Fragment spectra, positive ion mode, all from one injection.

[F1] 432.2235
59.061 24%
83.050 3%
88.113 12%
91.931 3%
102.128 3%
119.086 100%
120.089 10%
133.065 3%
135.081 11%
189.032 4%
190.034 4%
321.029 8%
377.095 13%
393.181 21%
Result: Fragments with one fitting formula: 119.086 C9H11+, 88.113 C5H14N+, 59.061 C2H7N2+. Elutes at 154 s.

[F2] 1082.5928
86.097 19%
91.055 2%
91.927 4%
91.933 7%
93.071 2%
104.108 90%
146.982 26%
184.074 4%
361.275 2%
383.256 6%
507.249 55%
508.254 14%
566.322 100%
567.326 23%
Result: Best ion formula, uncertain: C52H96KNNaO14P2+. Another ion of the same compound would help confirm this. Elutes at 186 s.
Peaks: 146.982 = C2H5NaO4P+; 104.108 = C5H14NO+; 86.097 = C5H12N+

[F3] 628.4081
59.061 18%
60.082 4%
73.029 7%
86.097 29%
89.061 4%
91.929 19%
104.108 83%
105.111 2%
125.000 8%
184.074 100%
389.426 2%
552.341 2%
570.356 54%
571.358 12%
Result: Fragments with one fitting formula: 104.108 C5H14NO+, 86.097 C5H12N+, 73.029 C3H5O2+, 59.061 C2H7N2+. Often a marker: 104.108 (choline); isomers are possible. Elutes at 196 s.

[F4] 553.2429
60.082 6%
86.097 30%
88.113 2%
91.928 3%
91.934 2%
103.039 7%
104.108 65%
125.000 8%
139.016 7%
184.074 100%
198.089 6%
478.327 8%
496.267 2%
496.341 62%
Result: Fragments with one fitting formula: 104.108 C5H14NO+, 103.039 C4H7O3+, 86.097 C5H12N+, 60.082 C3H10N+. Often a marker: 104.108 (choline); isomers are possible. Elutes at 248 s.

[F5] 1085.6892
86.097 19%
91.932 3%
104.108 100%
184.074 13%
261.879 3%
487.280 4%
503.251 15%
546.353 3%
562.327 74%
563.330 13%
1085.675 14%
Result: Best ion formula, uncertain: C52H108KN2O14P2+. Another ion of the same compound would help confirm this. Elutes at 293 s.
Peaks: 104.108 = C5H14NO+; 86.097 = C5H12N+

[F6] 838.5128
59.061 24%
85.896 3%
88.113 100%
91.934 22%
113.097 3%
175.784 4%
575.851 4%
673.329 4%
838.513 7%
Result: Fragments with one fitting formula: 88.113 C5H14N+, 59.061 C2H7N2+. Elutes at 330 s.

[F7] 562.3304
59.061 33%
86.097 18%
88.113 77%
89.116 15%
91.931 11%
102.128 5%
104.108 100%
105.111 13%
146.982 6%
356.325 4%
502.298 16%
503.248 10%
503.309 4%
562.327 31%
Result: Probably LPC 18:0, C26H54NO7P, as [M+K]+. Elutes at 336 s.
Peaks: 562.327 = C26H54KNO7P+ (precursor); 104.108 = C5H14NO+; 102.128 = C6H16N+; 88.113 = C5H14N+; 86.097 = C5H12N+

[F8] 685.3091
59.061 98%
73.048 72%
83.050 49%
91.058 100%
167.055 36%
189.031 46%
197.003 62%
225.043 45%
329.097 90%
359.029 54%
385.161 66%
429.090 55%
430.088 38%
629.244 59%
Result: Fragments with one fitting formula: 59.061 C2H7N2+. Elutes at 338 s.

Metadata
Source: Homo sapiens
MS platform: Q-Exactive
Preparation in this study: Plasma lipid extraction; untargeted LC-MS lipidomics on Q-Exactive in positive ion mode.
Clinical group: normal control
Method: positive mode LC-MS, Q-Exactive
Material: plasma
Project: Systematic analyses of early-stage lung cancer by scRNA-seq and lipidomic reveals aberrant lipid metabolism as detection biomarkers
